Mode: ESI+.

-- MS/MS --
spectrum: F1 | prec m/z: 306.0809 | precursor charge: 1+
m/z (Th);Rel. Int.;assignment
57.0702;230;C4H9+
57.9777;234;
59.0495;240;C3H7O+
112.8961;309;
114.8933;198;
174.0391;999;C5H5N5NaO+
205.1542;185;
219.1752;398;
306.0824;211;C10H13N5NaO5+ precursor
-> Ion C10H13N5NaO5+, likely [M+Na]+ of C10H13N5O5; structure open. This scan alone may not settle the call. (p = 0.90). Retention 307 s. CE 35.
Possible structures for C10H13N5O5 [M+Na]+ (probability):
  Guanosine, Nc1nc2c(ncn2C2OC(CO)C(O)C2O)c(=O)[nH]1 0.21
  Crotonoside, Nc1nc(O)nc2c1ncn2C1OC(CO)C(O)C1O 0.04
  9-pentofuranosyl-9H-purin-6-amine 1-oxide, N=c1c2ncn(C3OC(CO)C(O)C3O)c2ncn1O 0.03
  something else 0.72

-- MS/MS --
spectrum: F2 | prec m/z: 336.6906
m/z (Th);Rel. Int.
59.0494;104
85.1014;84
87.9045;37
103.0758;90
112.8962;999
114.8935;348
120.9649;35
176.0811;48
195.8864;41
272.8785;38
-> Likely inorganic or metal-containing ion. (p = 0.80). Retention 308 s. CE 35.

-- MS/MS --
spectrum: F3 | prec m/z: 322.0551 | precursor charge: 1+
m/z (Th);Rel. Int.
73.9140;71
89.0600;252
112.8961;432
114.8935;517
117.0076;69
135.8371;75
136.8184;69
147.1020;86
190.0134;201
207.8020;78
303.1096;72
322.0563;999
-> Composition C10H13KN5O5+; not identified further. Another ion of the same compound would help confirm this. Retention 306 s. CE 35.

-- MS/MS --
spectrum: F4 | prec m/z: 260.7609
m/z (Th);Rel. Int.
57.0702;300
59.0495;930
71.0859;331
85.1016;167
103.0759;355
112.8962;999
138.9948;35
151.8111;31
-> Formula: undetermined. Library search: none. The spectrum may be mixed. Retention 309 s. CE 35.

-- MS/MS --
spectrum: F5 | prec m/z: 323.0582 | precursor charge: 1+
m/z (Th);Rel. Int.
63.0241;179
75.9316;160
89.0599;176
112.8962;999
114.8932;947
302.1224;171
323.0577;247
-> Likely inorganic or metal-containing ion. This scan alone may not settle the call. (p = 0.78). Retention 307 s. CE 35.

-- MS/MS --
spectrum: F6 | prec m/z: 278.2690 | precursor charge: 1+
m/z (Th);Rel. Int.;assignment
56.9220;33;
57.0702;354;C4H9+
59.0495;999;C3H7O+
71.0860;323;C5H11+
72.9056;32;
85.1016;294;C6H13+
103.0758;848;C5H11O2+
104.1093;36;
118.8906;34;
121.0863;134;C5H13O3+
149.0237;78;
171.8756;35;
201.0476;55;
219.0578;107;
243.1345;34;
-> [M+NH4]+ of C15H32O3; a weak lead is 1-[2-(2-methoxyethoxy)ethoxy]decane, CCCCCCCCCCOCCOCCOC or something close to it. Likely class: Organooxygen compounds. (p = 0.52). Retention 307 s. CE 35.
Possible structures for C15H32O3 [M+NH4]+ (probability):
  1-[2-(2-methoxyethoxy)ethoxy]decane, CCCCCCCCCCOCCOCCOC 0.52
  2-(1-decoxypropan-2-yloxy)ethanol, CCCCCCCCCCOCC(C)OCCO 0.04
  something else 0.44

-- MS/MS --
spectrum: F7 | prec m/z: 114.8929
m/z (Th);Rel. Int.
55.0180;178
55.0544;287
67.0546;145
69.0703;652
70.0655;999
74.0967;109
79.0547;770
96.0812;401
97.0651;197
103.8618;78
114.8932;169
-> Formula: undetermined. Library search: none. The spectrum may be mixed. Retention 308 s. CE 35.

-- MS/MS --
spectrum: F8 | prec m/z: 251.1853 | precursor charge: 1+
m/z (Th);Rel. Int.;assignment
57.0337;162;C3H5O+
59.0495;999;C3H7O+
88.9321;49;
117.0915;73;C6H13O2+
228.9655;65;
-> Tentatively Tetrapropylene glycol, CC(O)COC(C)COC(C)COC(C)CO (C12H26O5, [M+H]+). Likely class: Organooxygen compounds. (p = 0.52). Retention 309 s. CE 35.
Possible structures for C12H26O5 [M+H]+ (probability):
  Tetrapropylene glycol, CC(O)COC(C)COC(C)COC(C)CO 0.52
  CC(O)COC(C)COCC(C)OCC(C)O 0.06
  1-[2-[2-(2-hydroxypropoxy)propoxy]propoxy]propan-2-ol, CC(O)COCC(C)OCC(C)OCC(C)O 0.05
  CC(O)COCC(C)OC(C)COCC(C)O 0.05
  3-[3-[3-(3-hydroxypropoxy)propoxy]propoxy]propan-1-ol, OCCCOCCCOCCCOCCCO 0.05
  something else 0.27

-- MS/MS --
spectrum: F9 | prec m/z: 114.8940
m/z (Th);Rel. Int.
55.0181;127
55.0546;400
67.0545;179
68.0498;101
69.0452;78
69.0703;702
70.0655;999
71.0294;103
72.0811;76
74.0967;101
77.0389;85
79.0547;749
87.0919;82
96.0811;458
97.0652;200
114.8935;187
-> Formula: undetermined. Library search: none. The spectrum may be mixed. Retention 308 s. CE 35.

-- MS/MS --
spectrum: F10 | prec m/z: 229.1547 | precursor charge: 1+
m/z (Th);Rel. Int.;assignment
69.9230;32;
70.0655;999;C4H8N+
87.9070;35;
101.9162;35;
112.8964;67;
116.0707;47;C5H10NO2+
229.1551;104;C11H21N2O3+ precursor
-> Ion formula probably C11H21N2O3+. Likely class: Carboxylic acids and derivatives. (p = 0.84). Retention 309 s. CE 35.
Possible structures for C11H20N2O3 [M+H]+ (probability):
  Pro-ile, CCC(C)C(NC(=O)C1CCCN1)C(=O)O 0.30
  something else 0.70

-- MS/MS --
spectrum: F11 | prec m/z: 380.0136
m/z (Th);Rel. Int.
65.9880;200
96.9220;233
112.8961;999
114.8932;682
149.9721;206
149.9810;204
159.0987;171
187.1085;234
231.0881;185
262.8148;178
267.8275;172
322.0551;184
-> Likely inorganic or metal-containing ion. (p = 0.65). Retention 306 s. CE 35.

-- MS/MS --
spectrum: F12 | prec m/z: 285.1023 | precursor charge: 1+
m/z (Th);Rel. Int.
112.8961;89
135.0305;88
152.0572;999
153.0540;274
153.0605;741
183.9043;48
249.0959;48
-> Ion C10H14N5O5+, likely [M+H]+ of C10H13N5O5; structure open. What was isolated is the M+1 isotope of that ion. (p = 0.91). Retention 309 s. CE 35.

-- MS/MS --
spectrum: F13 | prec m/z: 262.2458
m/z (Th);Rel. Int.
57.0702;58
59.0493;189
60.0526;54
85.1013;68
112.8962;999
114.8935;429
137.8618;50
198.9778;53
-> Composition C15H33O3+; not identified further. What was isolated is the M+1 isotope of that ion. The spectrum may be mixed. Retention 309 s. CE 35.

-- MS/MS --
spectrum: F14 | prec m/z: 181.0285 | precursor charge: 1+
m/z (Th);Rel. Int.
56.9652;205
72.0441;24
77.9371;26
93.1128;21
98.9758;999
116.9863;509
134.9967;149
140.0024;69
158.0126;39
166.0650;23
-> Likely inorganic or metal-containing ion. (p = 0.80). Retention 309 s. CE 35.

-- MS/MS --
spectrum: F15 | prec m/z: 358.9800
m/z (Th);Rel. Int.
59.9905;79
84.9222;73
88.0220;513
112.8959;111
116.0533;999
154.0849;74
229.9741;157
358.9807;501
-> Reads as aluminium adduct ion (AlC15H8O7S+). (p = 0.62). Retention 306 s. CE 35.

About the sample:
Organism: Vibrio cholerae
MS platform: Thermo Fusion Orbitrap
Study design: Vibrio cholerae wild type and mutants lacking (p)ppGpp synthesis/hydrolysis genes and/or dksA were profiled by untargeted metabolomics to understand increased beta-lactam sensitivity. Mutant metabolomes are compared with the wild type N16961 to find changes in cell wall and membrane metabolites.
Sample: strain: N16961 background; material: bacterial cells; method: hilic pos
Data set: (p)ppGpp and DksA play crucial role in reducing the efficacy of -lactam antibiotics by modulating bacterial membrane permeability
